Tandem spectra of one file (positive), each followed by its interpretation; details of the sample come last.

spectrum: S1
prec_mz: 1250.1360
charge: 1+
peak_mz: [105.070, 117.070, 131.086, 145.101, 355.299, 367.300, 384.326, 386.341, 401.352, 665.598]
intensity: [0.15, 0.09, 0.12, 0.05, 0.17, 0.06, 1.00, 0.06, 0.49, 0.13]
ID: Fragments with one fitting formula: 131.086 C10H11+, 117.070 C9H9+, 105.070 C8H9+. Formula: undetermined. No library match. Retention time: 1789 s.

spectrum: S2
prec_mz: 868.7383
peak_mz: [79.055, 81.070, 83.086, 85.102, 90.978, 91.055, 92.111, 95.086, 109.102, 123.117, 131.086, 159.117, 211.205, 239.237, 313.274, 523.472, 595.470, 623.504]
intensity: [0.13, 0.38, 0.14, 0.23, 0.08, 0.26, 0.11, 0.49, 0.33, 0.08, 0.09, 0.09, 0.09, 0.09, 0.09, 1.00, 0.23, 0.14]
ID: Composition C55H98NO6+; not identified further. Likely class: Glycerolipids. (p = 1.00). Retention time: 1789 s.
Annotated peaks: 79.055 C6H7+; 81.070 C6H9+; 83.086 C6H11+; 85.102 C6H13+; 91.055 C7H7+; 95.086 C7H11+; 109.102 C8H13+; 123.117 C9H15+; 131.086 C10H11+; 159.117 C12H15+; 313.274 C19H37O3+; 623.504 C41H67O4+

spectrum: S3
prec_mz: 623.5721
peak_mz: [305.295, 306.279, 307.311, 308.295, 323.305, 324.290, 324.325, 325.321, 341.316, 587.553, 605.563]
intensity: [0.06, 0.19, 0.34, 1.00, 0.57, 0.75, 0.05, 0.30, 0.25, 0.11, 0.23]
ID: Ion C38H75N2O4+, likely [M+H]+ of C38H74N2O4; structure open. Retention time: 1790 s.

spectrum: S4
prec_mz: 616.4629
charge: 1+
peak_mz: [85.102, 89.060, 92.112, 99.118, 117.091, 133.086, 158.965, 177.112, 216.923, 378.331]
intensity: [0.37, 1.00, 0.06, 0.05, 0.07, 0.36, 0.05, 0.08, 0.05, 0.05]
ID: Tentatively CCCCCCCCCCOCCOCCOCCOCCOCCOCCOCCOCCOCCOCCO or a related isomer (C30H62O11, [M+NH4]+). (p = 0.52). Retention time: 1790 s.
Annotated peaks: 85.102 C6H13+; 89.060 C4H9O2+; 99.118 C7H15+; 117.091 C6H13O2+; 133.086 C6H13O3+; 177.112 C8H17O4+
Chance of each structure for C30H62O11 [M+NH4]+: CCCCCCCCCCOCCOCCOCCOCCOCCOCCOCCOCCOCCOCCO 0.36; not listed 0.64

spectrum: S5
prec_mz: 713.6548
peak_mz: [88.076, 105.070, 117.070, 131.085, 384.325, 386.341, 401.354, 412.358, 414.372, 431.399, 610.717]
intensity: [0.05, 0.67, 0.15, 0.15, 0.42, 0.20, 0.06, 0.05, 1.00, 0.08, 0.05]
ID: Fragments with one fitting formula: 117.070 C9H9+, 105.070 C8H9+. Formula: undetermined. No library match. Retention time: 1792 s.

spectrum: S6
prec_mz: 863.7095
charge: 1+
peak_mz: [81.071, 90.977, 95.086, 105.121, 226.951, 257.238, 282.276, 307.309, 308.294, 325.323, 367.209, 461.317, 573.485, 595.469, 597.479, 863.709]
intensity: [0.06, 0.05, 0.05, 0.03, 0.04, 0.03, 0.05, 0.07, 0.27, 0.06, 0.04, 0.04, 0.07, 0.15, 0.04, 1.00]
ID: Composition C54H96NaO6+; not identified further. Another ion of the same compound would help confirm this. Retention time: 1792 s.

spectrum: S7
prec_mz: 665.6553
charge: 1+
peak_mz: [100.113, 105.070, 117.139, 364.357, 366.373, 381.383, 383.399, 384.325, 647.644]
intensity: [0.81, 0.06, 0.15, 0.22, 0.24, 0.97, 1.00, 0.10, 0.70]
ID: Ion C42H85N2O3+, likely [M+H]+ of C42H84N2O3; structure open. Retention time: 1793 s.

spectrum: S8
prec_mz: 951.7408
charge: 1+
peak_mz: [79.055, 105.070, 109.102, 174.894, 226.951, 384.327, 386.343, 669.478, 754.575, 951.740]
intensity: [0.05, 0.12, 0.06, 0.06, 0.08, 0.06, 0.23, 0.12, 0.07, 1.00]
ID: Ion formula probably C61H100NaO6+. This scan alone may not settle the call. Retention time: 1794 s.

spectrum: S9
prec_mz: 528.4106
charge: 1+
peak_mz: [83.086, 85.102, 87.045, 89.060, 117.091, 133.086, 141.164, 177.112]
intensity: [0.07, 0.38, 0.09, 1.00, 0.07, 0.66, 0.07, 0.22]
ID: Tentatively CCCCCCCCCCOCCOCCOCCOCCOCCOCCOCCOCCO or a related isomer (C26H54O9, [M+NH4]+). Likely class: Organooxygen compounds. (p = 0.69). Retention time: 1797 s.
Annotated peaks: 83.086 C6H11+; 85.102 C6H13+; 87.045 C4H7O2+; 89.060 C4H9O2+; 117.091 C6H13O2+; 133.086 C6H13O3+; 141.164 C10H21+; 177.112 C8H17O4+
Chance of each structure for C26H54O9 [M+NH4]+: CCCCCCCCCCOCCOCCOCCOCCOCCOCCOCCOCCO 0.69; not listed 0.31

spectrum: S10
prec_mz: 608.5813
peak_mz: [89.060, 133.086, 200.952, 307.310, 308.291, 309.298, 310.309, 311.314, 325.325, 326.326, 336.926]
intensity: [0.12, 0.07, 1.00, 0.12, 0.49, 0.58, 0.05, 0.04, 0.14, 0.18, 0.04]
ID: Ion formula probably C38H75N2O3+. What was isolated is the M+1 isotope of that ion. Retention time: 1799 s.

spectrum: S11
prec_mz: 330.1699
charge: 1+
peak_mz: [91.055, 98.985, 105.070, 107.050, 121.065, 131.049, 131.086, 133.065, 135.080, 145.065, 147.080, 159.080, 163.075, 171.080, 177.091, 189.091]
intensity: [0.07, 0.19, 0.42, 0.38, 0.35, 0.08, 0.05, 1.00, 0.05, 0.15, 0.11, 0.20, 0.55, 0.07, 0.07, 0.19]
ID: Tentatively c1cc(OCC2CO2)ccc1Cc1ccc(OCC2CO2)cc1 or a related isomer (C19H20O4, [M+NH4]+). (p = 0.57). Retention time: 1800 s.
Annotated peaks: 91.055 C7H7+; 105.070 C8H9+; 107.050 C7H7O+; 121.065 C8H9O+; 131.049 C9H7O+; 131.086 C10H11+; 133.065 C9H9O+; 135.080 C9H11O+; 145.065 C10H9O+; 147.080 C10H11O+; 159.080 C11H11O+; 163.075 C10H11O2+; 171.080 C12H11O+; 177.091 C11H13O2+; 189.091 C12H13O2+
Chance of each structure for C19H20O4 [M+NH4]+: c1cc(OCC2CO2)ccc1Cc1ccc(OCC2CO2)cc1 0.18; c1ccc(OCC2CO2)c(Cc2ccccc2OCC2CO2)c1 0.12; c1ccc(OCC2CO2)c(Cc2ccc(OCC3CO3)cc2)c1 0.07; not listed 0.63

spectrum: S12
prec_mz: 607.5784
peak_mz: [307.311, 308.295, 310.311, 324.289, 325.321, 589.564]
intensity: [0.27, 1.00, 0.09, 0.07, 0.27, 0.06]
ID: Ion C38H75N2O3+, likely [M+H]+ of C38H74N2O3; structure open. Retention time: 1801 s.

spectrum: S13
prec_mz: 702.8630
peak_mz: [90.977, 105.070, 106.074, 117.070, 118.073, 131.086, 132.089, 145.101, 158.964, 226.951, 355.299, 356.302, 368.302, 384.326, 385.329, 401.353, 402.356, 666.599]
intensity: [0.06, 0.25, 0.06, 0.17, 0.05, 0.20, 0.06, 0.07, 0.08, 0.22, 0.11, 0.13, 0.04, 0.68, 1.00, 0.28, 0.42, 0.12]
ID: Fragments with one fitting formula: 131.086 C10H11+, 117.070 C9H9+, 105.070 C8H9+. Formula: undetermined. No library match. Retention time: 1801 s.

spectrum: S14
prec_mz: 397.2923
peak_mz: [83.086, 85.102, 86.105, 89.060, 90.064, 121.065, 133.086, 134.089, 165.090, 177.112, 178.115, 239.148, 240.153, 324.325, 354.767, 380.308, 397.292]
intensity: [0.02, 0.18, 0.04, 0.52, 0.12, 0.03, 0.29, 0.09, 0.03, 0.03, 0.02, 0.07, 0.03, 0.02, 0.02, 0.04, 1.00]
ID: Fragments with one fitting formula: 121.065 C8H9O+, 89.060 C4H9O2+, 85.102 C6H13+. Commonly read as 89.060 (polyethylene glycol unit), though other structures fit. Formula: undetermined. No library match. Retention time: 1801 s.

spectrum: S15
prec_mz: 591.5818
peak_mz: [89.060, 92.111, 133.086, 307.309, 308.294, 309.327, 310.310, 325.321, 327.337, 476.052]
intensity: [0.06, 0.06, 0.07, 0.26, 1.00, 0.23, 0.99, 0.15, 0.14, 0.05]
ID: Ion formula probably C38H75N2O2+. Another ion of the same compound would help confirm this. Retention time: 1803 s.

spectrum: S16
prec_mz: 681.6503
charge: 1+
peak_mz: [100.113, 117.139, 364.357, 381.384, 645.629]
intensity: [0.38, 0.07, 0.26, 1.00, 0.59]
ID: Composition C42H85N2O4+; not identified further. Retention time: 1804 s.

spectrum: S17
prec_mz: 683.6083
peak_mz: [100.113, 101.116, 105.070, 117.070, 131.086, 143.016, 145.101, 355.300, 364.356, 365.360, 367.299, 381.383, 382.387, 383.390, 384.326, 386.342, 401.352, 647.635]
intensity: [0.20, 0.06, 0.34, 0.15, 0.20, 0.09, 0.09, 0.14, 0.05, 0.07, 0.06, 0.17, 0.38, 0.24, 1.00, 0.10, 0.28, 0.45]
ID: Losses from the precursor: HCl to 647.635. Fragments with one fitting formula: 131.086 C10H11+, 117.070 C9H9+, 105.070 C8H9+, 100.113 C6H14N+. Formula: undetermined. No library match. Retention time: 1804 s.

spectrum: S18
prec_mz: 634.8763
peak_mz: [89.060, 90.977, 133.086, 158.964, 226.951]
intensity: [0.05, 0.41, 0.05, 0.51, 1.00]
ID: Likely inorganic or metal-containing ion. (p = 0.80). Retention time: 1805 s.

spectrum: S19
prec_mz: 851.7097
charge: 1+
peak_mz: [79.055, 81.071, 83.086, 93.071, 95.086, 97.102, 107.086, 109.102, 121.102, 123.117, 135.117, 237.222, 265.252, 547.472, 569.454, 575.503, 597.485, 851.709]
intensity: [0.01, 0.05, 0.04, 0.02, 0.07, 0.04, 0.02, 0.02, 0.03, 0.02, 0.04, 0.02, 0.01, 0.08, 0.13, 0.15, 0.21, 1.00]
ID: Composition C53H96NaO6+; not identified further. Likely class: Glycerolipids. (p = 0.97). Retention time: 1806 s.
Annotated peaks: 79.055 C6H7+; 81.071 C6H9+; 83.086 C6H11+; 93.071 C7H9+; 95.086 C7H11+; 97.102 C7H13+; 107.086 C8H11+; 109.102 C8H13+; 121.102 C9H13+; 123.117 C9H15+; 135.117 C10H15+; 237.222 C16H29O+; 547.472 C33H64NaO4+; 575.503 C35H68NaO4+; 851.709 C53H96NaO6+ (precursor)

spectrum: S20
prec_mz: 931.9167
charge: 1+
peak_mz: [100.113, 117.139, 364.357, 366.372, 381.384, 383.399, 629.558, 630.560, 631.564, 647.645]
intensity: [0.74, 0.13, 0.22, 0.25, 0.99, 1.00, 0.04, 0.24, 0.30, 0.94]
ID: Fragments with one fitting formula: 117.139 C6H17N2+, 100.113 C6H14N+. Formula: undetermined. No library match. Retention time: 1806 s.

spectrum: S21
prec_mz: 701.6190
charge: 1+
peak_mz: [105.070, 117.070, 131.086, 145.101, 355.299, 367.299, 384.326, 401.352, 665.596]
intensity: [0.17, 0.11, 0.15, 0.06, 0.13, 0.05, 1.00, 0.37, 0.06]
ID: Ion formula probably C44H81N2O4+. Likely class: Fatty Acyls. (p = 0.67). Retention time: 1807 s.
Annotated peaks: 105.070 C8H9+; 117.070 C9H9+; 131.086 C10H11+; 145.101 C11H13+
Chance of each structure for C44H80N2O4 [M+H]+: CCCCCCC(O)CCCCCCCCCCC(=O)NCc1cccc(CNC(=O)CCCCCCCCCCC(O)CCCCCC)c1 0.42; not listed 0.58

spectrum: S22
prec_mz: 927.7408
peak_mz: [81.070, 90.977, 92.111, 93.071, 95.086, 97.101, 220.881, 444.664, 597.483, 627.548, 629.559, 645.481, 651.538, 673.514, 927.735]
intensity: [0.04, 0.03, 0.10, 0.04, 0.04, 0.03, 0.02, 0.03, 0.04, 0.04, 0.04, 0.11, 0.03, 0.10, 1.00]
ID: Fragments with one fitting formula: 97.101 C7H13+, 95.086 C7H11+, 93.071 C7H9+, 81.070 C6H9+. Formula: undetermined. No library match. Retention time: 1808 s.

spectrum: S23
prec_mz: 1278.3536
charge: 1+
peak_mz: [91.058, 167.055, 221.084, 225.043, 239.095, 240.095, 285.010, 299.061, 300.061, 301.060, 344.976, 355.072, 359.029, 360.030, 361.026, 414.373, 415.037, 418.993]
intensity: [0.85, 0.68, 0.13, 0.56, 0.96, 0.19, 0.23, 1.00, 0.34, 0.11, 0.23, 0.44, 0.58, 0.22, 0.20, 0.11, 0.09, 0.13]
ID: Likely siloxane background ion. (p = 0.95). Retention time: 1808 s.

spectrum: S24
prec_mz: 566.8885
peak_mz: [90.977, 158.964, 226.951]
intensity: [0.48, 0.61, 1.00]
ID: Likely inorganic or metal-containing ion. (p = 0.80). Retention time: 1808 s.

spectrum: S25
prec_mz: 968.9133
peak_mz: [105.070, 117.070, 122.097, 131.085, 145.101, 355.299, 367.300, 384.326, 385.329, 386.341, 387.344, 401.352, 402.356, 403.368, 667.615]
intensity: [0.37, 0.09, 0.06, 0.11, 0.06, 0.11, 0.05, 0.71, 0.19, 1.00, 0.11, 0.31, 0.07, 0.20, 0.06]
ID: Fragments with one fitting formula: 122.097 C8H12N+, 117.070 C9H9+, 105.070 C8H9+. Formula: undetermined. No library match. Retention time: 1809 s.

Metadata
Sample origin: Homo sapiens
Mass spectrometer: Exactive (Thermo Scientific)
Material: hepatoma cells
Extract: chloroform/methanol
Strain: HepG2
Treatment: untreated control
Study: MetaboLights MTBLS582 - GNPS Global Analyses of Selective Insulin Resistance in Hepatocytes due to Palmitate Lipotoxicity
